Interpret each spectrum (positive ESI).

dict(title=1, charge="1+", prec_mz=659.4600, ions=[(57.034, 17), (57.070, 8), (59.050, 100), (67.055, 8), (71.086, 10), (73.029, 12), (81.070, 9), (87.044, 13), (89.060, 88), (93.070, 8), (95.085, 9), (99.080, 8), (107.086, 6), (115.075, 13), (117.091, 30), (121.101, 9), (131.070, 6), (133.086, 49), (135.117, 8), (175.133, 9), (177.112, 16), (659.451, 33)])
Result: Tentative composition C36H64N2NaO7+. The call may need more than this one scan. Retention time: 5.5 min.
Annotated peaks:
- 57.034 C3H5O+
- 57.070 C4H9+
- 59.050 C3H7O+
- 67.055 C5H7+
- 71.086 C5H11+
- 73.029 C3H5O2+
- 81.070 C6H9+
- 87.044 C4H7O2+
- 93.070 C7H9+
- 95.085 C7H11+
- 99.080 C6H11O+
- 107.086 C8H11+
- 115.075 C6H11O2+
- 117.091 C6H13O2+
- 131.070 C6H11O3+
- 135.117 C10H15+
- 175.133 C9H19O3+

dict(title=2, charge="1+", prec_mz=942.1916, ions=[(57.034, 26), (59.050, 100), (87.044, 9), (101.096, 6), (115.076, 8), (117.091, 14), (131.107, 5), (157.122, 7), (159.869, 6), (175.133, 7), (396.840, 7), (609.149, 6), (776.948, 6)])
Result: By mass alone: 87.044 C4H7O2+, 59.050 C3H7O+, 57.034 C3H5O+. Retention time: 7.0 min.

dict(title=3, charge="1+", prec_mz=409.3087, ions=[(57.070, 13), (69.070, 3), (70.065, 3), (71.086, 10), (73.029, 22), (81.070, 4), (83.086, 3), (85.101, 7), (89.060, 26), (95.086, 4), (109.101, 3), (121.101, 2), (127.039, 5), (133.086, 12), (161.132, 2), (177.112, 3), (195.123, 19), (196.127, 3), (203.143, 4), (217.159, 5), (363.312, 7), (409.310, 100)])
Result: By mass alone: 161.132 C12H17+, 109.101 C8H13+, 95.086 C7H11+, 89.060 C4H9O2+, 85.101 C6H13+, 83.086 C6H11+, 81.070 C6H9+, 73.029 C3H5O2+, 71.086 C5H11+, 70.065 C4H8N+, 69.070 C5H9+, 57.070 C4H9+. Often a marker: 89.060 (polyethylene glycol unit); isomers are possible. Retention time: 5.6 min.

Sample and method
Species: Mus musculus
Mass spectrometer: Q Exactive
Study design: Fecal metabolomics of mice subjected to sleep disruption compared with undisturbed controls. Mice on regular chow or high-fat diet were sampled before sleep disruption and 2 and 4 days after it began.
Preparation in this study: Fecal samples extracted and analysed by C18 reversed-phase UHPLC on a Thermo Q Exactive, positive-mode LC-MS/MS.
This injection: latitude and longitude as deposited: 42.06 N, 87.67 W; treatment: control (no sleep disruption); material: feces; method: C18 RP UHPLC, Q Exactive, positive mode; time: day 2 of sleep disruption; strain: C57BL/6N; medium: regular chow diet
Project: ONR MouseStudy
